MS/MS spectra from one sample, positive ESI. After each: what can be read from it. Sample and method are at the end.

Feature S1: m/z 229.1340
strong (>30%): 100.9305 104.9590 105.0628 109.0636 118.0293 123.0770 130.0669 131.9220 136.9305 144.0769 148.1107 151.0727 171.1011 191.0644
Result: No annotation. Eluted at 235 s.

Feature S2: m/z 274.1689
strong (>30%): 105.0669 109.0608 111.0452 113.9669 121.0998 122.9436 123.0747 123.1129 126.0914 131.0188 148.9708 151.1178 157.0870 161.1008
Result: Small ions: 126.0914 C7H12NO+. Eluted at 239 s.

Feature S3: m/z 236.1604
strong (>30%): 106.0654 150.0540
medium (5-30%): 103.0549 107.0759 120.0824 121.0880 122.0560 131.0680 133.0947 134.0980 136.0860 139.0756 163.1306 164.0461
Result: Unknown. Eluted at 243 s.

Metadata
Mass spectrometer: 6530 QTOF/MS
Run type: blank
Dataset: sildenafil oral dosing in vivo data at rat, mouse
Tags: sildenafil, in vivo, oral dosing, rat, mouse
